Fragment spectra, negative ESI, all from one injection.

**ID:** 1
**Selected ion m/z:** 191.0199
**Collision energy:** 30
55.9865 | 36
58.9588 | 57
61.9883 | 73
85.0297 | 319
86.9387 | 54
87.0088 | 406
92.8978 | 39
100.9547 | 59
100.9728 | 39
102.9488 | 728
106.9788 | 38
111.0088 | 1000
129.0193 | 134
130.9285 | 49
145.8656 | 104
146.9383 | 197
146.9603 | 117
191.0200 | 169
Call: Tentatively Citric acid, O=C(O)CC(O)(CC(=O)O)C(=O)O (C6H8O7, [M-H]-). (p = 0.55). Eluted at 289 s.
Candidates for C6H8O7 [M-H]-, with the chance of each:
  Citric acid, O=C(O)CC(O)(CC(=O)O)C(=O)O, p=0.55
  not listed, p=0.45
Peaks:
  85.0297: C4H5O2-
  87.0088: C3H3O3-
  111.0088: C5H3O3- (loss of CH4O4)
  129.0193: C5H5O4- (loss of CH2O3)
  191.0200: precursor

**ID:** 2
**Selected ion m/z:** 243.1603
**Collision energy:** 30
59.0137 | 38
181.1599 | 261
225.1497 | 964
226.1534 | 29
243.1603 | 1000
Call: [M-H]- of C13H24O4; probably Brassylic acid, O=C(O)CCCCCCCCCCCC(=O)O or a near isomer. Class: Fatty Acyls. (p = 0.86). Eluted at 290 s.
Candidates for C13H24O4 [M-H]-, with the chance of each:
  Brassylic acid, O=C(O)CCCCCCCCCCCC(=O)O, p=0.86
  not listed, p=0.14
Peaks:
  181.1599: C12H21O- (loss of CH2O3)
  225.1497: C13H21O3- (loss of H2O)
  243.1603: precursor

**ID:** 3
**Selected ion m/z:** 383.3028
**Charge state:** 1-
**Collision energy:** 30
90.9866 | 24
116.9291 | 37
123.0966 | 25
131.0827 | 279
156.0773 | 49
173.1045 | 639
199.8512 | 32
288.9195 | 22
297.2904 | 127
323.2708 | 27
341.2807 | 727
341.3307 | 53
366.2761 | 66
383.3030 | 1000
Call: Tentatively C14:0 N-Acyl Arginine, CCCCCCCCCCCCCC(=O)NC(CCCN=C(N)N)C(=O)O or a related isomer (C20H40N4O3, [M-H]-). Class: Carboxylic acids and derivatives. (p = 0.50). Eluted at 291 s.
Candidates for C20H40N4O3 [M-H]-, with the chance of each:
  C14:0 N-Acyl Arginine, CCCCCCCCCCCCCC(=O)NC(CCCN=C(N)N)C(=O)O, p=0.17
  2-amino-5-[carbamimidoyl(tetradecanoyl)amino]pentanoic acid, CCCCCCCCCCCCCC(=O)N(CCCC(N)C(=O)O)C(=N)N, p=0.04
  not listed, p=0.79
Peaks:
  131.0827: C5H11N2O2-
  156.0773: C6H10N3O2-
  173.1045: C6H13N4O2-
  297.2904: C18H37N2O- (loss of C2H2N2O2)
  341.2807: C19H37N2O3- (loss of CH2N2)
  366.2761: C20H36N3O3- (loss of NH3)
  383.3030: precursor

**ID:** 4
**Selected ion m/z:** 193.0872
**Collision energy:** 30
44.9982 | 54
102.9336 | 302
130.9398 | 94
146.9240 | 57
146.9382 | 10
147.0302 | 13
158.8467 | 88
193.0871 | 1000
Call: Reads as inorganic or metal-containing ion. (p = 0.80) The spectrum may be mixed. Eluted at 291 s.

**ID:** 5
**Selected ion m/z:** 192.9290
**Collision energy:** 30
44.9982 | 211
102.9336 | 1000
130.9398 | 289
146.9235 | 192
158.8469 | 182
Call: Reads as inorganic or metal-containing ion. (p = 0.80). Eluted at 293 s.

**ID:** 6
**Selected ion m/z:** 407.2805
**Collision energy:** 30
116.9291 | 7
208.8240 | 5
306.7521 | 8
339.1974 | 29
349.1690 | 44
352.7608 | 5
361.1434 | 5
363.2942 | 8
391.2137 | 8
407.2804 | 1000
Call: Best ion formula, uncertain: C24H39O5-. This scan alone may not settle the call. Eluted at 295 s.

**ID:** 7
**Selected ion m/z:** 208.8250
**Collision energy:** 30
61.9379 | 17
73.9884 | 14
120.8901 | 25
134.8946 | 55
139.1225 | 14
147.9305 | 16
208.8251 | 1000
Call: Reads as inorganic or metal-containing ion. (p = 0.65). Eluted at 296 s.

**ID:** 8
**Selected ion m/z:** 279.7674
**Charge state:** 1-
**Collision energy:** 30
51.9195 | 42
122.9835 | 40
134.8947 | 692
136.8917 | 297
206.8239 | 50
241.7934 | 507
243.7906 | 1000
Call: Reads as inorganic or metal-containing ion. (p = 0.80). Eluted at 296 s.

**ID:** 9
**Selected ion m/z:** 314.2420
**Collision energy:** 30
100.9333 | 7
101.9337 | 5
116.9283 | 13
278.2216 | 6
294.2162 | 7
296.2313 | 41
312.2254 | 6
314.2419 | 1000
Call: The ion is C18H33O4-. The selected precursor is its M+1 isotope peak. Eluted at 297 s.

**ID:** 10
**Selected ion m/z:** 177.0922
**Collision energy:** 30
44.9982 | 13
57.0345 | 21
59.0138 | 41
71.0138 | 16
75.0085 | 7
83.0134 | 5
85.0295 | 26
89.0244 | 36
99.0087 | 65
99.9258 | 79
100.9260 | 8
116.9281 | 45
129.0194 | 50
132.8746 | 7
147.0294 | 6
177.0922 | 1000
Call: Ion C11H13O2-, likely [M-H]- of C11H14O2; structure open. Eluted at 297 s.

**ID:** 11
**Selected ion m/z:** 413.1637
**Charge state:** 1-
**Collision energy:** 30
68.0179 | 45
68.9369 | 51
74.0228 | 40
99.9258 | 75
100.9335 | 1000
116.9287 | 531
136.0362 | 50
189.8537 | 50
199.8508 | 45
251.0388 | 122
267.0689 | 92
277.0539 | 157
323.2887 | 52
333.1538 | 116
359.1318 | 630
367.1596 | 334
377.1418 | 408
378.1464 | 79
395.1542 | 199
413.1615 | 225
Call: Precursor loses H2O to 395.1542, 2 H2O to 377.1418, 3 H2O to 359.1318. Eluted at 298 s.

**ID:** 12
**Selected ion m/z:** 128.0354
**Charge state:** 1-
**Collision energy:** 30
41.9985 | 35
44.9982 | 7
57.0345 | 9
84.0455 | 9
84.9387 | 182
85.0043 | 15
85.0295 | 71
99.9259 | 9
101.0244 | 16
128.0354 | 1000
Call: The ion is C5H6NO3-. Eluted at 299 s.

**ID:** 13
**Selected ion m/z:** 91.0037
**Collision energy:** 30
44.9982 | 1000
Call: The ion is C2H3O4-. This scan alone may not settle the call. (p = 0.95). Eluted at 301 s.
Peaks:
  44.9982: CHO2- (loss of CH2O2)

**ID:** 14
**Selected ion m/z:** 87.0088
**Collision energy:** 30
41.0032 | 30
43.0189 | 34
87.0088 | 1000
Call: The ion is C3H3O3-. (p = 1.00). Eluted at 301 s.
Peaks:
  41.0032: C2HO- (loss of CH2O2)
  43.0189: C2H3O- (loss of CO2)
  87.0088: precursor

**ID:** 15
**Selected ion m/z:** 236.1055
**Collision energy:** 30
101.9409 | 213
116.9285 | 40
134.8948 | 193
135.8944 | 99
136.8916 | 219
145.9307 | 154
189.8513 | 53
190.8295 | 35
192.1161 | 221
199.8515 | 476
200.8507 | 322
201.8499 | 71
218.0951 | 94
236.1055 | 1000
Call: Precursor loses CO2 to 192.1161. The spectrum may be mixed. Eluted at 303 s.

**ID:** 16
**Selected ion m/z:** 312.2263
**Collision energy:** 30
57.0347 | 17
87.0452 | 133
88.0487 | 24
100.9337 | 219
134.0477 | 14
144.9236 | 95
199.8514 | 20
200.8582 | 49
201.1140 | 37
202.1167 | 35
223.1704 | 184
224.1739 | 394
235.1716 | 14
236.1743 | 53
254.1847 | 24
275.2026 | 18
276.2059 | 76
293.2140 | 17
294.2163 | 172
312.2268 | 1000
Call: The ion is C18H31O4-. The selected precursor is its M+1 isotope peak. The spectrum may be mixed. Eluted at 304 s.

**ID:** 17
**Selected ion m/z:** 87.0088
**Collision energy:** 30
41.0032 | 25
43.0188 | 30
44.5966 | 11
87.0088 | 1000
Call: The ion is C3H3O3-. (p = 1.00). Eluted at 305 s.
Peaks:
  41.0032: C2HO- (loss of CH2O2)
  43.0188: C2H3O- (loss of CO2)
  87.0088: precursor

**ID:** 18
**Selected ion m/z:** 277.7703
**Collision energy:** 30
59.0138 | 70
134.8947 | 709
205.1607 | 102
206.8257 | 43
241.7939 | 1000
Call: Reads as inorganic or metal-containing ion. (p = 0.80). Eluted at 306 s.

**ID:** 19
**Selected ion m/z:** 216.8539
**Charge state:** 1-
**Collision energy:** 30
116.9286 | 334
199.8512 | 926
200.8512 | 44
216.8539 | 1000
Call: Reads as inorganic or metal-containing ion. (p = 0.80). Eluted at 307 s.

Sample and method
Organism or sample type: Lacticaseibacillus casei
MS platform: Thermo Orbitrap Exploris 120
Medium: MRS
Treatment: hydrogen peroxide oxidative stress
Dose: 1.5 mM
Time: 2 hours
Genotype: evolved strain
Method: negative ion mode, reversed phase
Material: bacterial cells
Study: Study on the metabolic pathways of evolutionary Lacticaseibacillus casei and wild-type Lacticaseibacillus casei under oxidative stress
